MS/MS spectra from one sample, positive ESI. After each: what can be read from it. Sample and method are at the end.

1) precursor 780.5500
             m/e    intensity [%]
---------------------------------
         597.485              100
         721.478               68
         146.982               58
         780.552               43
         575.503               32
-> C42H80NNaO8P+; most likely C42H80NO8P as [M+Na]+. No structure assigned. Confidence 0.82. Retention time: 19.1 min.
Fragment ions: 780.552 precursor; 721.478 C39H71NaO8P+; 146.982 C2H5NaO4P+

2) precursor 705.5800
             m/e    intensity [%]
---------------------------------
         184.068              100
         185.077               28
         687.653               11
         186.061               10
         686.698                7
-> Tentative composition C40H82O7P+. A better scan would help confirm this. Much of the strong signal is not assigned to this ion. Retention time: 18.4 min.

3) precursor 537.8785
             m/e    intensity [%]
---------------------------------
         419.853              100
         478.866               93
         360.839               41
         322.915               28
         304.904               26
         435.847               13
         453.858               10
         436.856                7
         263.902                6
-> Reads as inorganic or metal-containing ion. Confidence 0.80. Retention time: 18.6 min.

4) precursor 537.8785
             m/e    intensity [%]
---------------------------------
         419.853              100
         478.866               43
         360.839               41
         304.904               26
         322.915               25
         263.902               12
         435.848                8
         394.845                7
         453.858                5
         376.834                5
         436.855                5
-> Reads as inorganic or metal-containing ion. Confidence 0.80. Retention time: 18.5 min.

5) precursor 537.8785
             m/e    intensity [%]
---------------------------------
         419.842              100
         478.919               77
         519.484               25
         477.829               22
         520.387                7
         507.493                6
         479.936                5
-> Reads as inorganic or metal-containing ion. Confidence 0.80. Retention time: 18.6 min.

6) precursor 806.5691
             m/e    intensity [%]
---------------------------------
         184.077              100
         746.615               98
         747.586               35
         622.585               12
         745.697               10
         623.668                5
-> Tentative composition C46H81NO8P+. A better scan would help confirm this. Much of the strong signal is not assigned to this ion. Retention time: 18.2 min.

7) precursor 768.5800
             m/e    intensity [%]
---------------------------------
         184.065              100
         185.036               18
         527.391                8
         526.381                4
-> Tentative composition C44H81NO7P+. The selected precursor is its M+2 isotope peak. Confidence 0.53. Retention time: 19.8 min.

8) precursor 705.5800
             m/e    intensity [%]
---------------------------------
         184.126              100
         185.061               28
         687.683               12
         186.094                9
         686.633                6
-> Tentative composition C40H82O7P+. A better scan would help confirm this. Retention time: 18.3 min.

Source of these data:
Species: Homo sapiens
MS platform: LTQ Velos ETD
Clinical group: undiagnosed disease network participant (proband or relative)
Method: LC-MS/MS lipidomics, positive mode
Material: blood plasma
Title: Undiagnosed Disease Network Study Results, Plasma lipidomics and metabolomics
